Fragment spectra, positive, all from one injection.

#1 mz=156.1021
strong (>30%): 83.0493 [C5H7O+ loss of C3H7NO] 98.0603 [C5H8NO+ loss of C3H6O] 98.0966 [C6H12N+ loss of C2H2O2] 99.0806 [C6H11O+ loss of C2H3NO] 106.9923 112.0761 [C6H10NO+ loss of C2H4O] 113.0599 [C6H9O2+ loss of C2H5N] 114.0918 [C6H12NO+ loss of C2H2O] 116.1071 125.0029 125.0713 128.9510 140.0167 140.1073
Call: Ion C8H14NO2+, likely [M+H]+ of C8H13NO2; structure open. Confidence 0.84. Observed at 61 s.

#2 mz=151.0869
strong (>30%): 151.0869 [precursor]
medium (5-30%): 123.0920 134.0968
weak (<5%): 59.0735 81.0338 [C5H5O+ loss of C3H6N2] 82.0654 [C5H8N+ loss of C3H3NO] 95.0607 [C5H7N2+ loss of C3H4O] 106.0652 [C7H8N+ loss of CH3NO] 108.0810 [C7H10N+ loss of HNCO] 124.0761 [C7H10NO+ loss of HCN] 128.0198 134.0609 [C8H8NO+ loss of NH3] 135.1002 136.0763
Call: Ion C8H11N2O+, likely [M+H]+ of C8H10N2O; structure open. Confidence 0.85. Observed at 56 s.

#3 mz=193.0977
strong (>30%): 70.0655 [C4H8N+] 149.0712 [C8H9N2O+ loss of C2H4O] 177.1028 178.0862
medium (5-30%): 134.0972 [C9H12N+ loss of CHNO2] 136.0765 [C8H10NO+ loss of C2H3NO] 149.1077 [C9H13N2+ loss of CO2] 150.0919 [C9H12NO+ loss of HNCO] 153.1027 164.0708 [C9H10NO2+ loss of CH3N] 167.1179 177.0661 [C9H9N2O2+ loss of CH4] 177.1389 178.1233
Call: Ion formula probably C10H13N2O2+. This scan alone may not settle the call. Confidence 0.84. Observed at 67 s.
Chance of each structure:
- 9% O=C1C2CCCN2C(=O)C2=CCCN12 as [M+H]+ (in silico)
- 3% Pelopurin A, O=C1C2CCCN2C(=O)C2(O)CCCN12 as [M+H-H2O]+
- 88% other

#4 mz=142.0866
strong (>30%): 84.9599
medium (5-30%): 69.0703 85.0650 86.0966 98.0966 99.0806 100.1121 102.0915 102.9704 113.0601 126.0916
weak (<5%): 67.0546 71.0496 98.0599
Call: Ion formula probably C7H12NO2+. Some main peaks are unassigned, so the spectrum may be mixed. Observed at 58 s.

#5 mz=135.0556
strong (>30%): 135.0556 [precursor]
weak (<5%): 80.0498 [C5H6N+ loss of C2HNO] 91.0543 95.0604 107.0604 [C6H7N2+ loss of CO] 117.0448 [C7H5N2+ loss of H2O]
Call: Ion C7H7N2O+, likely [M+H]+ of C7H6N2O; structure open. Confidence 0.89. Observed at 73 s.

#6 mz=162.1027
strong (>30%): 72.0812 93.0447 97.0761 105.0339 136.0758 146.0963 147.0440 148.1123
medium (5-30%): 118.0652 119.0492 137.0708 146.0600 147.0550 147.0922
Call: Composition C9H12N3+; not identified further. This scan alone may not settle the call. Some main peaks are unassigned, so the spectrum may be mixed. Observed at 70 s.

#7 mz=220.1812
strong (>30%): 123.0920
medium (5-30%): 70.0654 [C4H8N+] 124.1124 [C8H14N+ loss of C5H8N2] 174.1282 [C12H16N+ loss of CH6N2] 175.0871 193.1704 [C12H21N2+ loss of HCN] 202.0982 203.0808 203.1176 220.1809 [precursor]
weak (<5%): 97.0651 115.0754 189.1026 192.1139
Call: Ion formula probably C13H22N3+. Confidence 0.81. Observed at 63 s.

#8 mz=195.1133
strong (>30%): 70.0655 [C4H8N+] 94.0652 [C6H8N+] 108.0447 [C6H6NO+ loss of C4H9NO] 124.0762 [C7H10NO+ loss of C3H5NO] 138.0917 [C8H12NO+ loss of C2H3NO] 151.0868 [C8H11N2O+ loss of C2H4O] 152.0708 [C8H10NO2+ loss of C2H5N] 155.1184 166.0865 [C9H12NO2+ loss of CH3N] 179.0819 [C9H11N2O2+ loss of CH4] 179.1181 180.1019
medium (5-30%): 138.0548 [C7H8NO2+ loss of C3H7N] 151.1234 [C9H15N2+ loss of CO2]
Call: Ion C10H15N2O2+, likely [M+H]+ of C10H14N2O2; structure open. This scan alone may not settle the call. Confidence 0.78. Observed at 75 s.
Chance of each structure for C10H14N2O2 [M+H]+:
- 8% Laccarin, CC(O)=C1C(O)=NC2C1=NCCC2C
- 7% O=C1C2CCCN2C(=O)C2CCCN12
- 85% other

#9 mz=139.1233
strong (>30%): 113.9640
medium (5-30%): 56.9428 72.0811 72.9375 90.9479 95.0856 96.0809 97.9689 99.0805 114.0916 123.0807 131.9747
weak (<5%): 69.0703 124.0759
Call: Composition C8H15N2+; not identified further. This scan alone may not settle the call. Some main peaks are unassigned, so the spectrum may be mixed. Observed at 71 s.

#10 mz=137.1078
strong (>30%): 70.0655 [C4H8N+ loss of C4H5N] 80.0498 [C5H6N+ loss of C3H7N] 94.0650 [C6H8N+ loss of C2H5N] 96.0807 [C6H10N+ loss of C2H3N] 98.0603 110.0602 111.0554 111.0917 [C6H11N2+ loss of C2H2] 111.9684 112.0756
medium (5-30%): 82.0651 [C5H8N+ loss of C3H5N] 84.0557 110.0967 [C7H12N+ loss of HCN] 122.0967
Call: Ion formula probably C8H13N2+. Confidence 0.66. Observed at 60 s.
Chance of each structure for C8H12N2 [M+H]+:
- 9% 2,3,5,6-Tetramethylpyrazine, Cc1nc(C)c(C)nc1C
- 3% 3-(1,2,3,4-tetrahydropyridin-6-yl)prop-1-en-1-imine, N=C=CCC1=CCCCN1
- 88% other

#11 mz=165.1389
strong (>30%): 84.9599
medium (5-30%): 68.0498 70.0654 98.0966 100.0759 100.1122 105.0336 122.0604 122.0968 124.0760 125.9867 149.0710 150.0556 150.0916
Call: Composition C10H17N2+; not identified further. This scan alone may not settle the call. Some main peaks are unassigned, so the spectrum may be mixed. Observed at 68 s.

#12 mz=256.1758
strong (>30%): 89.0599 [C4H9O2+] 133.0863 [C6H13O3+]
medium (5-30%): 70.0655 151.0965 [C6H15O4+] 177.1130 [C8H17O4+ loss of C2H9NO2] 239.1494 [C10H23O6+ loss of NH3]
weak (<5%): 72.0813 74.0967 84.0808 90.0629 134.0899 149.0603 153.1025 195.1237
Call: Tentatively pentaethylene glycol, OCCOCCOCCOCCOCCO (C10H22O6, [M+NH4]+). Likely class: Organooxygen compounds. Confidence 0.57. Observed at 61 s.
Chance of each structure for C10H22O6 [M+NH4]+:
- 57% pentaethylene glycol, OCCOCCOCCOCCOCCO
- 43% other

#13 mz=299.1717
strong (>30%): 70.0655 [C4H8N+] 75.0556 [C2H7N2O+] 86.0966 [C5H12N+] 197.1292 [C10H17N2O2+]
medium (5-30%): 72.0810 [C4H10N+] 84.0447 [C4H6NO+] 98.0603 [C5H8NO+] 112.0759 [C6H10NO+] 126.0552 [C6H8NO2+] 129.0663 [C5H9N2O2+] 129.1027 [C6H13N2O+] 143.1181 [C7H15N2O+] 183.1493 [C10H19N2O+] 225.1236 [C11H17N2O3+ loss of C2H6N2O]
Call: Ion C13H23N4O4+, likely [M+H]+ of C13H22N4O4; structure open. Confidence 0.85. Observed at 69 s.

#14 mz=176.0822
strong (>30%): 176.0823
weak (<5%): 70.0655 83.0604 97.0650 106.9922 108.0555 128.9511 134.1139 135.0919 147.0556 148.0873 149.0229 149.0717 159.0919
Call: Ion formula probably C9H10N3O+. This scan alone may not settle the call. Observed at 66 s.

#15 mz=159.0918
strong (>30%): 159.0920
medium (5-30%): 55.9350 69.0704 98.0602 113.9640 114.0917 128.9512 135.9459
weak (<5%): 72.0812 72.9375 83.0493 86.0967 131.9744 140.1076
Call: Ion formula probably C10H11N2+. This scan alone may not settle the call. Observed at 69 s.

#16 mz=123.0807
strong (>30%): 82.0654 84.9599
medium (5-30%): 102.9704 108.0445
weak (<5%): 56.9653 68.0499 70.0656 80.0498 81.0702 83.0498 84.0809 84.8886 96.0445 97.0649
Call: Ion formula probably C8H11O+. This scan alone may not settle the call. Some main peaks are unassigned, so the spectrum may be mixed. Observed at 67 s.

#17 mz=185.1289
strong (>30%): 109.0650 [C7H9O+ loss of C2H8N2O] 111.0806 [C7H11O+ loss of C2H6N2O] 123.0809 125.0965 [C8H13O+ loss of CH4N2O]
medium (5-30%): 70.0655 [C4H8N+] 72.0813 [C4H10N+] 81.0702 [C6H9+] 86.0602 [C4H8NO+ loss of C5H9NO] 86.0965 [C5H12N+ loss of C4H5NO2] 111.0442 [C6H7O2+ loss of C3H10N2] 140.0707 [C7H10NO2+ loss of C2H7N] 153.0913 163.9402 169.0859
Call: Ion formula probably C9H17N2O2+. Confidence 0.72. Observed at 68 s.

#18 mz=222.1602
strong (>30%): 120.0811 [C8H10N+] 222.1605 [precursor]
medium (5-30%): 70.0656 [C4H8N+] 84.0808 [C5H10N+] 134.0604 [C8H8NO+ loss of C4H12N2] 137.0713 [C7H9N2O+ loss of C5H11N] 137.1074 [C8H13N2+ loss of C4H7NO] 163.0868 [C9H11N2O+ loss of C3H9N] 166.0866 177.1024 [C10H13N2O+ loss of C2H7N] 204.0777 204.1146 205.0971 205.1336 [C12H17N2O+ loss of NH3]
Call: Ion formula probably C12H20N3O+. Confidence 0.83. Observed at 58 s.

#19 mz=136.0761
strong (>30%): 96.0682 96.0809 110.0603 [C6H8NO+ loss of C2H2] 110.0968
medium (5-30%): 68.0498 [C4H6N+ loss of C4H4O] 81.0704 [C6H9+ loss of C2HNO] 83.0607 84.0808 91.0542 [C7H7+ loss of CH3NO] 93.0699 [C7H9+ loss of HNCO] 95.0606 97.0761 120.0446 [C7H6NO+ loss of CH4] 120.0812
Call: Ion formula probably C8H10NO+. Confidence 0.89. Observed at 76 s.

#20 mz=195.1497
strong (>30%): 70.0655 [C4H8N+] 163.1231 [C10H15N2+ loss of CH4O] 177.1025 177.1389 [C11H17N2+ loss of H2O] 178.1228 [C11H16NO+ loss of NH3] 195.1495 [precursor]
medium (5-30%): 135.0554 149.1074 [C9H13N2+ loss of C2H6O] 150.0913 [C9H12NO+ loss of C2H7N] 151.0864 [C8H11N2O+ loss of C3H8] 176.1070 177.0660 178.0862 179.1177 [C10H15N2O+ loss of CH4]
Call: Ion formula probably C11H19N2O+. Confidence 0.88. Observed at 57 s.

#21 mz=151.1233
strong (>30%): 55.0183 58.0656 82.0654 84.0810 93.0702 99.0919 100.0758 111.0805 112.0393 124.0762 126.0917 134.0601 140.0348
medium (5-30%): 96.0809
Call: Composition C9H15N2+; not identified further. Some main peaks are unassigned, so the spectrum may be mixed. Observed at 60 s.

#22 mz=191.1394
strong (>30%): 70.0655 [C4H8N+] 123.0919 165.1026 176.1074
medium (5-30%): 68.0499 [C4H6N+] 98.0603 [C5H8NO+ loss of C3H11NO2] 99.0443 [C5H7O2+ loss of C3H12N2O] 106.0652 [C7H8N+ loss of CH11NO3] 147.0919 150.0923 151.0871 174.0917 175.0872 176.0705
Call: Ion formula probably C8H19N2O3+. This scan alone may not settle the call. Confidence 0.70. Observed at 75 s.

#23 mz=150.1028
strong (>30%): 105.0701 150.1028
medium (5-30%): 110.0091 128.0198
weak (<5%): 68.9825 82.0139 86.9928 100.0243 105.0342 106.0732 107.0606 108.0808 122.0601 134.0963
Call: Ion C8H12N3+, likely [M+H]+ of C8H11N3; structure open. Observed at 75 s.

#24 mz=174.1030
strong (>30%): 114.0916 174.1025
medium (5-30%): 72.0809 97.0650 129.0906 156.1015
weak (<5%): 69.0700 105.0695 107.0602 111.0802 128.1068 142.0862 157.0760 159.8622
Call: Small ions: 157.0760 C10H9N2+, 111.0802 C7H11O+, 107.0602 C6H7N2+, 97.0650 C6H9O+, 72.0809 C4H10N+. No confident formula. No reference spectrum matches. Observed at 71 s.

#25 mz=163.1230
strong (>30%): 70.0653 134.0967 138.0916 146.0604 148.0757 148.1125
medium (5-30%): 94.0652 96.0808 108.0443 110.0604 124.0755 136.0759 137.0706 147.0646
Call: Composition C10H15N2+; not identified further. Some main peaks are unassigned, so the spectrum may be mixed. Observed at 66 s.

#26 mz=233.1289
strong (>30%): 233.1282 [precursor]
medium (5-30%): 86.0600 [C4H8NO+] 86.0964 [C5H12N+] 97.0646 [C6H9O+] 120.0814 [C8H10N+] 215.1174
weak (<5%): 70.0653 [C4H8N+] 111.0803 [C7H11O+] 129.1024 [C6H13N2O+] 136.0392 [C7H6NO2+ loss of C6H11N] 136.0762 [C8H10NO+ loss of C5H7NO] 138.0919 [C8H12NO+ loss of C5H5NO] 153.0909 [C9H13O2+ loss of C4H4N2] 198.9097
Call: Ion formula probably C13H17N2O2+. Confidence 0.83. Observed at 63 s.

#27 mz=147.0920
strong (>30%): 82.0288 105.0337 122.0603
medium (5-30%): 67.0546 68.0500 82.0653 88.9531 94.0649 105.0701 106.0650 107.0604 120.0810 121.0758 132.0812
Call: Ion formula probably C9H11N2+. This scan alone may not settle the call. Some main peaks are unassigned, so the spectrum may be mixed. Observed at 72 s.

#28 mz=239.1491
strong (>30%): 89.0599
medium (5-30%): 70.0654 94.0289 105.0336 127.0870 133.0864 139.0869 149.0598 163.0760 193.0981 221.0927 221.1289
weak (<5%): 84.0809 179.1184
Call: Small ions: 139.0869 C7H11N2O+, 133.0864 C6H13O3+, 127.0870 C6H11N2O+, 94.0289 C5H4NO+, 89.0599 C4H9O2+, 70.0654 C4H8N+. Often a marker: 133.0864 (polyethylene glycol unit), 89.0599 (polyethylene glycol unit); isomers are possible. No confident formula. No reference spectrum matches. Observed at 60 s.

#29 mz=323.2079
strong (>30%): 70.0655 [C4H8N+] 127.0868 [C6H11N2O+] 169.1338 [C9H17N2O+]
medium (5-30%): 163.0504 [C8H7N2O2+] 173.0922 [C7H13N2O3+] 197.1289 [C10H17N2O2+] 254.1508 [C12H20N3O3+ loss of C4H7N]
weak (<5%): 72.0811 155.0817 165.1033 170.1377 222.1234 226.1554 236.1402 [C12H18N3O2+ loss of C4H9NO]
Call: Ion C16H27N4O3+, likely [M+H]+ of C16H26N4O3; structure open. Confidence 0.85. Observed at 76 s.

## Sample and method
Source: Homo sapiens
Instrument: Q Exactive
Study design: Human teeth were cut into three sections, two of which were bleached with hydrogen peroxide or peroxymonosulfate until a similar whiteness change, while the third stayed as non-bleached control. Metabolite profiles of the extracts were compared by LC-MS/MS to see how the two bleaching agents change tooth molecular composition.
Treatment: peroxymonosulfate bleaching
Method: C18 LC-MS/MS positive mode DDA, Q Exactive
Material: tooth crown (enamel and dentin)
Data set: phase 3 300 human teeth samples
Keywords: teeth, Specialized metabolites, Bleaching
